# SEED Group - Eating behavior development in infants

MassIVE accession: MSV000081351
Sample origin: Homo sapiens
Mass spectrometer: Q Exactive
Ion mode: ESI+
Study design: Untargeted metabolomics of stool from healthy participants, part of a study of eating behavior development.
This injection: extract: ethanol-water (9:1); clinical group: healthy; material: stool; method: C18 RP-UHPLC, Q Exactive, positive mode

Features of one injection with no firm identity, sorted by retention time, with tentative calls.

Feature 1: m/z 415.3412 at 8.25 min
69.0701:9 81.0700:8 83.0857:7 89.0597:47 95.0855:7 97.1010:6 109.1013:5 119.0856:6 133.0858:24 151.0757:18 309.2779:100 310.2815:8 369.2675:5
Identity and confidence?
Peaks explained: 309.2779 C20H37O2+, 151.0757 C9H11O2+, 81.0700 C6H9+, 69.0701 C5H9+. Tentatively 2-[2-(2-hydroxyethoxy)ethoxy]ethyl (Z)-octadec-9-enoate, CCCCCCCCC=CCCCCCCCC(=O)OCCOCCOCCO or a related isomer (C24H46O5, [M+H]+). Class: Fatty Acyls. Estimated probability 0.56.
Candidates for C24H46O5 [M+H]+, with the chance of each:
  2-[2-(2-hydroxyethoxy)ethoxy]ethyl (Z)-octadec-9-enoate, CCCCCCCCC=CCCCCCCCC(=O)OCCOCCOCCO 0.56
  something else 0.44

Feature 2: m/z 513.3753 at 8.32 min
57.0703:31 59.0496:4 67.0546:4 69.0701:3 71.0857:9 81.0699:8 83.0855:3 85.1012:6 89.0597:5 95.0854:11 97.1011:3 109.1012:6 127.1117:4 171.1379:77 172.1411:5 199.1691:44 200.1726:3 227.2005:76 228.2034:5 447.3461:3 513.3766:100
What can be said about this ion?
Fragments with one fitting formula: 95.0854 C7H11+, 85.1012 C6H13+, 81.0699 C6H9+, 71.0857 C5H11+, 57.0703 C4H9+. Candidate ion formulas, none certain: C29H53O7+ (score 0.20, explains 91%).

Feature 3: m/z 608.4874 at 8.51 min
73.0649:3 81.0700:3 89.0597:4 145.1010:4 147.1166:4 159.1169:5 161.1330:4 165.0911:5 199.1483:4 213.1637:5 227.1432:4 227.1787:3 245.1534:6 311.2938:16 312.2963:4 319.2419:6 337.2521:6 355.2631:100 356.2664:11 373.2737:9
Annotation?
Main product ions: 319.2419 C24H31+, 311.2938 C20H39O2+, 245.1534 C16H21O2+, 213.1637 C16H21+, 165.0911 C10H13O2+, 159.1169 C12H15+. Ion formula probably C36H66NO6+. Some main peaks are unassigned, so the spectrum may be mixed.

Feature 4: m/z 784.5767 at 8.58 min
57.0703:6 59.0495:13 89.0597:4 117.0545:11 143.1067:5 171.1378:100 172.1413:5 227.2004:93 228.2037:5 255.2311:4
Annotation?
[M+NH4]+ of C40H78O13; probably CCCCCCCCCCCC(=O)OCCOCCOCCOCCOCCOCCOCCOCCOCCOCCOC(=O)CCCCCCC or a near isomer. Class: Glycerolipids. Estimated probability 0.71.
Candidates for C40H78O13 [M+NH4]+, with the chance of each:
  CCCCCCCCCCCC(=O)OCCOCCOCCOCCOCCOCCOCCOCCOCCOCCOC(=O)CCCCCCC 0.71
  CCCCCCCCCCCC(=O)OCCOCCOCCOCCOCCOCCOCCOCCOCCOCCOC(=O)C(CC)CCCC 0.05
  something else 0.24

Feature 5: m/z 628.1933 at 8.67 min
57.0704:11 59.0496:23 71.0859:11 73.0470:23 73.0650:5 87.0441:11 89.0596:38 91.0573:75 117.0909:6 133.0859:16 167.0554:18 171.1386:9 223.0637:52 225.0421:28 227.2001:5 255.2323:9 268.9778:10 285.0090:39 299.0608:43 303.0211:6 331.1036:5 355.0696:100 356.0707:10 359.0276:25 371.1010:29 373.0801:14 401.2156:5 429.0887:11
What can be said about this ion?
Reads as siloxane background ion. Estimated probability 0.95.

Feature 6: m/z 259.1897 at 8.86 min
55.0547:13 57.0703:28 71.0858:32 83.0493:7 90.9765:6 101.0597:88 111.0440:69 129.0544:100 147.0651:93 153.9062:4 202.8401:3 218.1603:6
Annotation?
[M+H]+ of C14H26O4; probably Mono(2-ethylhexyl) adipate, CCCCC(CC)COC(=O)CCCCC(=O)O or a near isomer. Class: Fatty Acyls. Estimated probability 0.83.
Candidates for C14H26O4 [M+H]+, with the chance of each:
  Mono(2-ethylhexyl) adipate, CCCCC(CC)COC(=O)CCCCC(=O)O 0.40
  Diisobutyl adipate, CC(C)COC(=O)CCCCC(=O)OCC(C)C 0.04
  something else 0.56

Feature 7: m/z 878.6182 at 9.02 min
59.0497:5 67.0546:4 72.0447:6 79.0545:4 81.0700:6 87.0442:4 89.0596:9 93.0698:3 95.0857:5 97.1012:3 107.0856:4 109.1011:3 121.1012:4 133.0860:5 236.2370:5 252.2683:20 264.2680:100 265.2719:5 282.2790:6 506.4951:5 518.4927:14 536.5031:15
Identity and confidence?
Fragments: 536.5031 C34H66NO3+, 518.4927 C34H64NO2+, 264.2680 C18H34N+, 252.2683 C17H34N+. Tentatively the lipid Hex2Cer 34:1;O3 (C46H87NO14, [M+H]+). Estimated probability 0.71.

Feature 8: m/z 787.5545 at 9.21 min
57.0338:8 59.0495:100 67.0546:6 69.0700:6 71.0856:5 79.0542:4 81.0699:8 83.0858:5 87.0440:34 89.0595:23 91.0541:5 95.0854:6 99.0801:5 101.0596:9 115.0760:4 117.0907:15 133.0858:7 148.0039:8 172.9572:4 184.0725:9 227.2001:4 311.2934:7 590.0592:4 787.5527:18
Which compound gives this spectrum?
Fragments with one fitting formula: 89.0595 C4H9O2+, 87.0440 C4H7O2+, 81.0699 C6H9+, 59.0495 C3H7O+, 57.0338 C3H5O+.

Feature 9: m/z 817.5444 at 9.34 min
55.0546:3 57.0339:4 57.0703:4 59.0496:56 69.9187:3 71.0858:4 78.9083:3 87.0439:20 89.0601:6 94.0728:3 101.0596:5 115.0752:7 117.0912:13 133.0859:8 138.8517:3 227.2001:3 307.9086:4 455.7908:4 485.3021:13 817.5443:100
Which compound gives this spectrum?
Fragments with one fitting formula: 117.0912 C6H13O2+, 89.0601 C4H9O2+, 87.0439 C4H7O2+, 71.0858 C5H11+, 59.0496 C3H7O+.

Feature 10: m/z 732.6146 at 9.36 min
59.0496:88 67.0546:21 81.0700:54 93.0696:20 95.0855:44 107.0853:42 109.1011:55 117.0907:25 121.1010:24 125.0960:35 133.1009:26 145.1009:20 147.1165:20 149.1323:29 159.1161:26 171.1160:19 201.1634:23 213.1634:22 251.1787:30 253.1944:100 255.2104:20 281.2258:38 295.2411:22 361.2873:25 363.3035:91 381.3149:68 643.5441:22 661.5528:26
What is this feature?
Fragments with one fitting formula: 109.1011 C8H13+, 107.0853 C8H11+, 95.0855 C7H11+, 81.0700 C6H9+, 59.0496 C3H7O+.

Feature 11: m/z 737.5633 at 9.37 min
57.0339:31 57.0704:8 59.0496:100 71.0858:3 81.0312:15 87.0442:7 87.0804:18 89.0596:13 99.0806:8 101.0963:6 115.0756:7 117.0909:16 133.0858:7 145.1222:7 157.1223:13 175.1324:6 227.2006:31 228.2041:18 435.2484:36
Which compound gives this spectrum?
Fragments with one fitting formula: 157.1223 C9H17O2+, 89.0596 C4H9O2+, 87.0804 C5H11O+, 59.0496 C3H7O+, 57.0339 C3H5O+.

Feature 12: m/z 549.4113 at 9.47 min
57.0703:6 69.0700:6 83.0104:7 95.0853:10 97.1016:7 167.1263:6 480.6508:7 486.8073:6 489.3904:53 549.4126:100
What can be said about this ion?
Neutral losses: C2H4O2 to 489.3904. Assigned ions: 489.3904 C29H54NaO4+, 97.1016 C7H13+, 95.0853 C7H11+, 83.0104 C2H4NaO2+, 69.0700 C5H9+, 57.0703 C4H9+. Ion formula probably C31H58NaO6+. Estimated probability 0.71.
Candidates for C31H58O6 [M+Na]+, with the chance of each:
  4,7-di(octanoyloxy)heptyl octanoate, CCCCCCCC(=O)OCCCC(CCCOC(=O)CCCCCCC)OC(=O)CCCCCCC 0.17
  something else 0.83
